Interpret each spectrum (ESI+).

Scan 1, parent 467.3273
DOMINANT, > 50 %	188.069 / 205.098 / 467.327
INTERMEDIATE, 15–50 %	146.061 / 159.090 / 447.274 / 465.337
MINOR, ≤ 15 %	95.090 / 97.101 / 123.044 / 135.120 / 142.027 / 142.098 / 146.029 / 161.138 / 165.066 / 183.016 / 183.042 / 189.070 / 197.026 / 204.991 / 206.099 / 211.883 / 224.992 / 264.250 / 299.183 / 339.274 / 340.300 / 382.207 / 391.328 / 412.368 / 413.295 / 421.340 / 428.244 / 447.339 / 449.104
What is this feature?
Composition C29H43N2O3+; not identified further. Retention 555 s.

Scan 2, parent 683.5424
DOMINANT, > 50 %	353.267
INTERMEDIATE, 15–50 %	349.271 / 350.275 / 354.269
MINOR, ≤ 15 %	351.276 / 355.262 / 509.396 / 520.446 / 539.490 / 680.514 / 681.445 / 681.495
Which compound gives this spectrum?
Best ion formula, uncertain: C38H76NaO8+. Retention 561 s.
Peak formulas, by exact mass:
355.262 C24H35O2+

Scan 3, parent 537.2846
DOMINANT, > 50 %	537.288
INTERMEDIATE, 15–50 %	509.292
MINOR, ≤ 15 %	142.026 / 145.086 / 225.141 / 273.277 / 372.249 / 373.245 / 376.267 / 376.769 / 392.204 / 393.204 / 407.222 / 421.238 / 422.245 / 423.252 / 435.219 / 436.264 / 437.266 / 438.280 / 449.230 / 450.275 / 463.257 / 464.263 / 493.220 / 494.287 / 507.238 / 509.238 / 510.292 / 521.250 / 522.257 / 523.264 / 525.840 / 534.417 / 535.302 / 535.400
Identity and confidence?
Best ion formula, uncertain: C33H37N4O3+. Retention 562 s.

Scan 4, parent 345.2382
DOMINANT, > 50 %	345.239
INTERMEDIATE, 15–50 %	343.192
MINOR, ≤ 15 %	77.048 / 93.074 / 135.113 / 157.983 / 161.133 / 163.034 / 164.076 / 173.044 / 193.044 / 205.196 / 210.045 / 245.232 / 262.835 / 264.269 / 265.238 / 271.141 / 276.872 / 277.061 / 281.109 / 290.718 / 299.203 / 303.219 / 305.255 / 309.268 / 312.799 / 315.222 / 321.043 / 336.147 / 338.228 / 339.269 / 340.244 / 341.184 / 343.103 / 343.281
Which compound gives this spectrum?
Small ions: 135.113 C5H15N2O2+. No formula scored well. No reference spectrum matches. Retention 569 s.

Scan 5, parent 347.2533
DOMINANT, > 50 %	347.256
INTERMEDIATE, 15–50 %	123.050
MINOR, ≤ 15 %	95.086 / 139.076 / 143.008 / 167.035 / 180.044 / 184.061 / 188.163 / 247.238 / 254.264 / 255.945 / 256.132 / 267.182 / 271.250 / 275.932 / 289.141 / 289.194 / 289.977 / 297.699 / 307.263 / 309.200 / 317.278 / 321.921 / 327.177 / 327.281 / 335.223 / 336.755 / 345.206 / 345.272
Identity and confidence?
Small ions: 139.076 C8H11O2+, 95.086 C7H11+. No formula scored well. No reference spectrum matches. Retention 593 s.

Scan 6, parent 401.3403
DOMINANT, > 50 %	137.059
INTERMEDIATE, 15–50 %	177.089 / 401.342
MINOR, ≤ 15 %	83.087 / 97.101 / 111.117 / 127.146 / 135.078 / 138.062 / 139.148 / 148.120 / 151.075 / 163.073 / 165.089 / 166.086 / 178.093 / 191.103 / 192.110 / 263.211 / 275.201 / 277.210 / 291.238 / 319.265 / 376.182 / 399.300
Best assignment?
C27H45O2+; most likely C27H44O2 as [M+H]+. No structure assigned. This scan alone may not settle the call. Retention 598 s.
Peak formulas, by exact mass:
97.101 C7H13+
111.117 C8H15+
137.059 C8H9O2+
151.075 C9H11O2+
401.342 C27H45O2+ precursor
Candidates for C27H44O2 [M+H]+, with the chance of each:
CC(=CCCC(C)CCCC1(C)CCc2cc(O)cc(C)c2O1)CCCC(C)C: 29%
C=C(CCCC(C)CCCC(C)CCCC(C)C)CCC1=CC(=O)C=C(C)C1=O: 4%
none of these: 67%

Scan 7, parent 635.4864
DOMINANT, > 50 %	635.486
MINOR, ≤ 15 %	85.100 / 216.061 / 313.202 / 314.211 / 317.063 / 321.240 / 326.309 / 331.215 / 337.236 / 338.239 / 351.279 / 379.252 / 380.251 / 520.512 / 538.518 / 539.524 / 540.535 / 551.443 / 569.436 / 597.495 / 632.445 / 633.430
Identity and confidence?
Best ion formula, uncertain: C36H68NaO7+. Retention 606 s.
Peak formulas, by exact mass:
85.100 C6H13+
216.061 C9H12O6+•
313.202 C17H29O5+
321.240 C18H34NaO3+
569.436 C31H62NaO7+ loss of C5H6
635.486 C36H68NaO7+ precursor

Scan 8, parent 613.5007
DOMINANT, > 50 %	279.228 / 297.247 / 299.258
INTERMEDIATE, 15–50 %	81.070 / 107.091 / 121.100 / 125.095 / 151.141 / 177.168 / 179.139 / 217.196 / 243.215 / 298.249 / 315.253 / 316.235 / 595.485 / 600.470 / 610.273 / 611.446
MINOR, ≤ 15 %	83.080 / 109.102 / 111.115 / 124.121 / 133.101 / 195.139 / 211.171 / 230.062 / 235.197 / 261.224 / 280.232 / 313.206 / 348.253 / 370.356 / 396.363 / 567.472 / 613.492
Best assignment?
Composition C36H69O7+; not identified further. This scan alone may not settle the call. Some main peaks are unassigned, so the spectrum may be mixed. Retention 606 s.

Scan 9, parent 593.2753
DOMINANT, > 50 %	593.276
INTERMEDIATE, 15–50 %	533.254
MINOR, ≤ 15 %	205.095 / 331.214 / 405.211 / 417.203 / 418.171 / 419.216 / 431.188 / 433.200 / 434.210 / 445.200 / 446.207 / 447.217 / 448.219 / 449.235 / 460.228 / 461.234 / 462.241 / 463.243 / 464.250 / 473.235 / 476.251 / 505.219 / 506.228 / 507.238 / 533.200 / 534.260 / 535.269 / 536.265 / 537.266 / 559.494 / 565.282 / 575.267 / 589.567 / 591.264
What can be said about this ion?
Best ion formula, uncertain: C35H37N4O5+. Retention 607 s.
Peak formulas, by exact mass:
405.211 C20H29N4O5+
417.203 C25H27N3O3+•
434.210 C30H28NO2+
446.207 C26H28N3O4+
447.217 C29H27N4O+
449.235 C31H31NO2+•
460.228 C32H30NO2+
462.241 C32H32NO2+
463.243 C27H33N3O4+•
506.228 C31H30N4O3+•
507.238 C31H31N4O3+ loss of C4H6O2
533.254 C33H33N4O3+ loss of C2H4O2
535.269 C33H35N4O3+ loss of C2H2O2
536.265 C34H36N2O4+•
565.282 C34H37N4O4+ loss of CO
593.276 C35H37N4O5+ precursor

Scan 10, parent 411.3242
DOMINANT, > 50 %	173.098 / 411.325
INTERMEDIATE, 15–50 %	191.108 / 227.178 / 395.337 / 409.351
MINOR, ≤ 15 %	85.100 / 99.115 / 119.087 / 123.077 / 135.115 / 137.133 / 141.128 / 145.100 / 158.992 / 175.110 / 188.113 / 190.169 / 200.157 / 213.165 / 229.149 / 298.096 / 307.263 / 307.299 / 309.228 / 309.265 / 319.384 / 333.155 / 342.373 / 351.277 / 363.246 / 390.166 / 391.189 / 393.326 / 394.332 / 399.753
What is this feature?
Composition C28H43O2+; not identified further. This scan alone may not settle the call. Retention 607 s.

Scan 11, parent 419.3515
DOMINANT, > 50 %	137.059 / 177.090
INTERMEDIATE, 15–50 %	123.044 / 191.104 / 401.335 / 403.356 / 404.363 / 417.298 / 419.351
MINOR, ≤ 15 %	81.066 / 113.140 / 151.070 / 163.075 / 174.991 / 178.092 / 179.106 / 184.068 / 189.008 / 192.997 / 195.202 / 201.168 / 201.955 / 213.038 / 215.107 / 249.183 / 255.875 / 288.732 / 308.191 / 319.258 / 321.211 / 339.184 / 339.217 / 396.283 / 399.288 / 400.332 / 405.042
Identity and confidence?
Ranked ion formulas (unconfirmed): C27H47O3+, score 0.74. Top candidate: [M+H]+ of C27H46O3. Under C27H47O3+: peaks explained: 179.106 C11H15O2+, 177.090 C11H13O2+, 163.075 C10H11O2+, 137.059 C8H9O2+, 123.044 C7H7O2+. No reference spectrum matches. Retention 611 s.

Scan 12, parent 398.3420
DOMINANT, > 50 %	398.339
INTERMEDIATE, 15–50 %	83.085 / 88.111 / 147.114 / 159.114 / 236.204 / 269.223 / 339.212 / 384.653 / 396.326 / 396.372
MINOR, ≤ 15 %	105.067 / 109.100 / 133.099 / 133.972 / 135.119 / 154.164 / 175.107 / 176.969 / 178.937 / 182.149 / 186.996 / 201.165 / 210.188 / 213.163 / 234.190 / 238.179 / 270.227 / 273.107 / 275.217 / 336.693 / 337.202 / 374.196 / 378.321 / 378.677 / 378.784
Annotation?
Composition C27H44NO+; not identified further. This scan alone may not settle the call. Some main peaks are unassigned, so the spectrum may be mixed. Retention 623 s.

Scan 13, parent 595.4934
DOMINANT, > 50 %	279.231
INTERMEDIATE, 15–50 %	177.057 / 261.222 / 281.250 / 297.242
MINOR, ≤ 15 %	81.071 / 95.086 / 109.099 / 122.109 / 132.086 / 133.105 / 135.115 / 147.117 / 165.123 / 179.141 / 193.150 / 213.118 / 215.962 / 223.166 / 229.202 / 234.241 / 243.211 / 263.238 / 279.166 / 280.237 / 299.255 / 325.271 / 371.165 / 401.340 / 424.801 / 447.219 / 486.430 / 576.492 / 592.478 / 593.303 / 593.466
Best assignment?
C36H67O6+; most likely C36H66O6 as [M+H]+. No structure assigned. This ion alone may not settle the call. Retention 627 s.
Peak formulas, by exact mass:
95.086 C7H11+
147.117 C11H15+
243.211 C18H27+
261.222 C18H29O+
279.231 C18H31O2+
297.242 C18H33O3+

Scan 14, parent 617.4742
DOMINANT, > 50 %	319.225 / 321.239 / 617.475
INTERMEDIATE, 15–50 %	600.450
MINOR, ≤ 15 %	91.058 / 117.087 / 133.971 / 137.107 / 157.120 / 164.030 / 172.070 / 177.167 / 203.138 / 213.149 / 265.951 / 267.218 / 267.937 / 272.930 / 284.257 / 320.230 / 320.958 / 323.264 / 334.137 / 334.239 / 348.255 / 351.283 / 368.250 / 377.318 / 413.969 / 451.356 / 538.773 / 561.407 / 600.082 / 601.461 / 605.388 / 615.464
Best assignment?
Best ion formula, uncertain: C36H66NaO6+. Retention 627 s.
Peak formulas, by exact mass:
213.149 C12H21O3+
319.225 C20H31O3+
321.239 C18H34NaO3+
617.475 C36H66NaO6+ precursor

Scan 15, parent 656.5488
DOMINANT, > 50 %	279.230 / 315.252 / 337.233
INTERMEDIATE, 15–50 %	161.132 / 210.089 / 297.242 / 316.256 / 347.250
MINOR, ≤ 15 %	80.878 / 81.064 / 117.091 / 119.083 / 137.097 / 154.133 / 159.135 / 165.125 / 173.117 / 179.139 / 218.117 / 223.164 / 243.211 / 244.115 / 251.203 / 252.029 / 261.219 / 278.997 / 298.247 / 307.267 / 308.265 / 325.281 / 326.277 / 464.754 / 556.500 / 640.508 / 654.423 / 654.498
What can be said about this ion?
Small ions: 161.132 C12H17+, 154.133 C8H16N3+, 117.091 C6H13O2+. No formula scored well. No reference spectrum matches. Retention 633 s.

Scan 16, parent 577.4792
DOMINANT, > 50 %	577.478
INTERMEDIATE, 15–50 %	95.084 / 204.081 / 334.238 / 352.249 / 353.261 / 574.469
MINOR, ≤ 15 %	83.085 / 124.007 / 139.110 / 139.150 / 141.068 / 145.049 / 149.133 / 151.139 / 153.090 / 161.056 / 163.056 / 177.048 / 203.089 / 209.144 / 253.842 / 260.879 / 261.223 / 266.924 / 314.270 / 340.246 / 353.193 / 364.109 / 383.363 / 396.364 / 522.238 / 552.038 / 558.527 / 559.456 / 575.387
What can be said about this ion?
Small ions: 149.133 C11H17+, 83.085 C6H11+. No formula scored well. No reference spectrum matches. Retention 643 s.

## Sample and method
Species: Mus musculus
Instrument: Bruker impact HD (Q-TOF)
Run details: material: feces; time: embryonic day 17.5
Project: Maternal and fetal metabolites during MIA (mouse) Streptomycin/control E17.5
